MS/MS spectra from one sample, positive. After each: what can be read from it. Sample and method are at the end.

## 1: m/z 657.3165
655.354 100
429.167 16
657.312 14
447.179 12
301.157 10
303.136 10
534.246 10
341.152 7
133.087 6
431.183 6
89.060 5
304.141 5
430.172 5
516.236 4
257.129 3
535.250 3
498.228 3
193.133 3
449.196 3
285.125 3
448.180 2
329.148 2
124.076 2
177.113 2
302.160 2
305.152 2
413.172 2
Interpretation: By mass alone: 133.087 C6H13O3+, 89.060 C4H9O2+. No confident formula. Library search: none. Elutes at 262 s.

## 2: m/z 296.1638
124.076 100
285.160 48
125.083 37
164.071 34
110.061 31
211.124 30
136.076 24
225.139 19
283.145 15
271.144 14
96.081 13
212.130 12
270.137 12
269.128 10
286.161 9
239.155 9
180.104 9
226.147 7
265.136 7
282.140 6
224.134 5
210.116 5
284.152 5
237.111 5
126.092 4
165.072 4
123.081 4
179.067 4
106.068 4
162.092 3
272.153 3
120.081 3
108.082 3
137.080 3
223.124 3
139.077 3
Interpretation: By mass alone: 136.076 C8H10NO+, 124.076 C7H10NO+, 110.061 C6H8NO+, 96.081 C6H10N+. No confident formula. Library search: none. Elutes at 279 s.

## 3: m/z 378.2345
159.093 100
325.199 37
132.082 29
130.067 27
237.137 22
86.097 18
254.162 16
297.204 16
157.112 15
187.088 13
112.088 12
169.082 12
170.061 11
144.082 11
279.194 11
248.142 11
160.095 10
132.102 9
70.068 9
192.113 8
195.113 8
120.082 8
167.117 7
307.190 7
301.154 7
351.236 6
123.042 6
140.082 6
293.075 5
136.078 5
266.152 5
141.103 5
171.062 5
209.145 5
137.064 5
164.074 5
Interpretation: By mass alone: 141.103 C7H13N2O+, 132.102 C6H14NO2+, 120.082 C8H10N+, 86.097 C5H12N+. No confident formula. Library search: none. Elutes at 252 s.

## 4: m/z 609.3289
180.102 100 C10H14NO2+
303.171 51 C17H23N2O3+
181.106 11
304.174 11
124.077 8 C7H10NO+
484.245 5 C26H34N3O6+
317.151 3
301.157 3
347.160 2
182.081 2
Interpretation: Ion C33H45N4O7+, likely [M+H]+ of C33H44N4O7; structure open. Elutes at 296 s.
Ranked candidates for C33H44N4O7 [M+H]+: CCC1=C(C)C(Cc2[nH]c(Cc3[nH]c(CC4NC(=O)C(C)=C4CCO)c(C)c3CCC(=O)O)c(CCC(=O)O)c2C)NC1=O: 0.30 | CC=C1C(=O)NC(Cc2[nH]c(Cc3[nH]c(=CC4NC(=O)C(C)C4CC)c(=CO)c3CCC(=O)O)c(CCC(=O)O)c2C)C1C: 0.04 | CCC1C(=O)NC(Cc2[nH]c(Cc3[nH]c(C=C4NC(=O)C(C)C4CC)c(C)c3CCC(=O)O)c(CCC(=O)O)c2C)C1=CO: 0.04 | other: 0.62

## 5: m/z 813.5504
355.263 100 C24H35O2+
373.274 40 C24H37O3+
356.267 19
374.278 7
337.253 6 C24H33O+
371.259 6 C24H35O3+
353.248 5 C24H33O2+
391.284 4
319.242 2
Interpretation: Ion formula probably C48H77O10+. Another ion of the same compound would help confirm this. Elutes at 302 s.

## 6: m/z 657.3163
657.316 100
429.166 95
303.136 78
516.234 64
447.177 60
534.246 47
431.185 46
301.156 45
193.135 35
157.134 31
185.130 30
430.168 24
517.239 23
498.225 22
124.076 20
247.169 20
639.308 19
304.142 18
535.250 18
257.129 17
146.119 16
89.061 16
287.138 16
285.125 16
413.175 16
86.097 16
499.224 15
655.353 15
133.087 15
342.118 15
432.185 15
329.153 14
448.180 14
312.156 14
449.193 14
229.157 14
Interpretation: Losses from the precursor: H2O to 639.308. By mass alone: 157.134 C8H17N2O+, 124.076 C7H10NO+. No confident formula. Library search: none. Elutes at 268 s.

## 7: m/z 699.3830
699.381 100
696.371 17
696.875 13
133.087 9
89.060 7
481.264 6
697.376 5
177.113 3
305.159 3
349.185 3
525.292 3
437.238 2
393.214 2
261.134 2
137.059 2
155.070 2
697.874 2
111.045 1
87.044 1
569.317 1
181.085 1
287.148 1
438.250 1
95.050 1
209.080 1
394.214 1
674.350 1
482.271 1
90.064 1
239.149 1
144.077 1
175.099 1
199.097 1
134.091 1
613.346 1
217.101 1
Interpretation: By mass alone: 155.070 C8H11O3+, 111.045 C6H7O2+, 89.060 C4H9O2+, 87.044 C4H7O2+. No confident formula. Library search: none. Elutes at 268 s.

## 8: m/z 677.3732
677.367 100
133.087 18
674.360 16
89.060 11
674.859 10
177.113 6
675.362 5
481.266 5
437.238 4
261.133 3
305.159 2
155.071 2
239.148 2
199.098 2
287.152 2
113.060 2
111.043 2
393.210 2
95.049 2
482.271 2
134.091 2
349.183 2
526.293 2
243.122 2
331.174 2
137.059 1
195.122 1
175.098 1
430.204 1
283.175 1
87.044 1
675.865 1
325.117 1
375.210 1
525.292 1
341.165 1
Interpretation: By mass alone: 133.087 C6H13O3+, 95.049 C6H7O+, 89.060 C4H9O2+, 87.044 C4H7O2+. No confident formula. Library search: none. Elutes at 266 s.

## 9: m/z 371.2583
355.263 100
353.247 48 C24H33O2+ loss of H2O
145.101 40 C11H13+
335.237 40 C24H31O+ loss of 2 H2O
159.117 38 C12H15+
213.164 33 C16H21+
371.258 31 C24H35O3+ (precursor)
211.148 29 C16H19+
119.086 27 C9H11+
133.101 26 C10H13+
185.133 23 C14H17+
147.117 23 C11H15+
171.117 23 C13H15+
199.148 22 C15H19+
173.133 22 C13H17+
157.101 22 C12H13+
107.086 21 C8H11+
183.116 19 C14H15+
227.144 17 C16H19O+
225.164 16 C17H21+
161.133 15 C12H17+
105.070 15 C8H9+
245.153 14 C16H21O2+
131.086 14 C10H11+
169.101 14 C13H13+
121.102 14 C9H13+
143.086 13 C11H11+
187.148 13 C14H19+
229.159 13 C16H21O+
301.217 13 C20H29O2+ loss of C4H6O
241.159 13 C17H21O+
259.169 13 C17H23O2+
201.164 12 C15H21+
247.169 12 C16H23O2+
197.133 12 C15H17+
95.086 12 C7H11+
Interpretation: Composition C24H35O3+; not identified further. Class: Steroids and steroid derivatives. Elutes at 302 s.

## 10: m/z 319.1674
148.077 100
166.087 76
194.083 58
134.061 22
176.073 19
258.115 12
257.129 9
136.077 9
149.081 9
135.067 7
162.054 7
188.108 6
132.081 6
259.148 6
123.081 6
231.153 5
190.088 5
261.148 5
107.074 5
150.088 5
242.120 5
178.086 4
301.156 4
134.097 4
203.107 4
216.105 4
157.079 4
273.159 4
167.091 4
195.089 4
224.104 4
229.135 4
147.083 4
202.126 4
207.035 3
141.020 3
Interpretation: By mass alone: 166.087 C9H12NO2+, 132.081 C9H10N+. No confident formula. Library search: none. Elutes at 259 s.

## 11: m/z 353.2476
213.164 100 C16H21+
145.101 87 C11H13+
133.101 79 C10H13+
159.117 70 C12H15+
147.117 67 C11H15+
119.085 57 C9H11+
105.070 56 C8H9+
107.086 53 C8H11+
199.148 52 C15H19+
157.101 51 C12H13+
185.132 50 C14H17+
171.117 42 C13H15+
131.085 41 C10H11+
161.133 40 C12H17+
227.180 37 C17H23+
173.132 34 C13H17+
241.195 34 C18H25+
95.086 30 C7H11+
143.086 30 C11H11+
135.117 29 C10H15+
121.102 28 C9H13+
93.070 28 C7H9+
187.150 25
201.164 24 C15H21+
211.148 23 C16H19+
247.169 23 C16H23O2+
225.164 22 C17H21+
337.253 21
183.117 21 C14H15+
215.180 21 C16H23+
245.154 21 C16H21O2+
261.185 20 C17H25O2+ loss of C7H8
175.148 19 C13H19+
193.122 19 C12H17O2+
207.138 18 C13H19O2+
149.132 18 C11H17+
Interpretation: Composition C24H33O2+; not identified further. This scan alone may not settle the call. Elutes at 303 s.

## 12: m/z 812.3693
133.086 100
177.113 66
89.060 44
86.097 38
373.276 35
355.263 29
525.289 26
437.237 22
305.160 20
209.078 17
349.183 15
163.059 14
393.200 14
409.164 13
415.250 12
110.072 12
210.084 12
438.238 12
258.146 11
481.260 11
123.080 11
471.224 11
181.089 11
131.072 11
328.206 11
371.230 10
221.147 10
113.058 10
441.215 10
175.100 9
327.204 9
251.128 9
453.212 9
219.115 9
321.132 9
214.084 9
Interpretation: By mass alone: 133.086 C6H13O3+, 89.060 C4H9O2+. No confident formula. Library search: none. Elutes at 286 s.

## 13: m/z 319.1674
148.077 100 C9H10NO+
166.088 62
194.082 57 C10H12NO3+
176.072 18 C10H10NO2+
134.061 17 C8H8NO+
149.081 9
106.066 7 C7H8N+
124.076 7 C7H10NO+
135.067 6
136.075 6
132.081 5 C9H10N+
195.086 5
167.091 4
259.144 4
229.134 3
177.077 3
150.090 2
273.161 2
120.082 2
178.085 2
Interpretation: Ion C17H23N2O4+, likely [M+H]+ of C17H22N2O4; structure open. Elutes at 263 s.

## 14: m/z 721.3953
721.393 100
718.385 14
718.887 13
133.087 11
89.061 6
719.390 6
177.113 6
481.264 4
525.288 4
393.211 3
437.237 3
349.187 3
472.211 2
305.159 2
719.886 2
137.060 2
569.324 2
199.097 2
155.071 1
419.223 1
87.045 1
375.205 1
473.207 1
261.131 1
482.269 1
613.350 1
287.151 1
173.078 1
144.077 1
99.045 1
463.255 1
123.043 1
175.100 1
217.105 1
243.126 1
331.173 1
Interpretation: By mass alone: 155.071 C8H11O3+, 144.077 C5H10N3O2+, 133.087 C6H13O3+, 99.045 C5H7O2+, 87.045 C4H7O2+. No confident formula. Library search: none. Elutes at 270 s.

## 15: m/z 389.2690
355.263 100
353.248 34 C24H33O2+ loss of 2 H2O
335.238 30 C24H31O+ loss of 3 H2O
145.102 23 C11H13+
337.252 23
159.117 23 C12H15+
213.164 22 C16H21+
147.117 21 C11H15+
133.101 18 C10H13+
211.148 17 C16H19+
173.133 15 C13H17+
119.086 15 C9H11+
356.267 14
199.148 14 C15H19+
157.101 14 C12H13+
225.165 13 C17H21+
371.258 12 C24H35O3+ loss of H2O
161.133 12 C12H17+
207.138 12 C13H19O2+
171.117 12 C13H15+
185.133 11 C14H17+
105.070 11 C8H9+
227.144 11 C16H19O+
241.159 11 C17H21O+
107.086 11 C8H11+
319.242 11
121.101 11 C9H13+
229.158 10 C16H21O+
131.086 10 C10H11+
143.085 10 C11H11+
223.149 10
95.086 9 C7H11+
169.101 9 C13H13+
317.226 8 C24H29+ loss of H8O4
183.117 8 C14H15+
261.185 8 C17H25O2+
Interpretation: Composition C24H37O4+; not identified further. Class: Steroids and steroid derivatives. Elutes at 302 s.

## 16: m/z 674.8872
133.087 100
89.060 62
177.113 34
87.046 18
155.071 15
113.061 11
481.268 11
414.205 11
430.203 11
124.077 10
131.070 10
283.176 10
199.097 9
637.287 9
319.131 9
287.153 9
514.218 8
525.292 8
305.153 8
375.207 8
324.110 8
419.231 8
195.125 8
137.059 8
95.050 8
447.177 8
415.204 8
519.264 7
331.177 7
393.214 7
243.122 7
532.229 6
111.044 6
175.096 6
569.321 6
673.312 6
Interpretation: By mass alone: 133.087 C6H13O3+, 131.070 C6H11O3+, 95.050 C6H7O+, 89.060 C4H9O2+. No confident formula. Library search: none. Elutes at 267 s.

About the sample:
Organism or sample type: Homo sapiens
Mass spectrometer: maXis
Preparation in this study: Dry fecal swabs extracted with 90% ethanol, resuspended in 50% methanol; internal standards sulfonamides; C18 reverse-phase UHPLC, Bruker maXis Impact HD, positive ESI.
Method: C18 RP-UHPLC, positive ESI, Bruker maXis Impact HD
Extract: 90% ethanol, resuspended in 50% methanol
Material: feces (swab extract)
Dataset: feeding study
Repository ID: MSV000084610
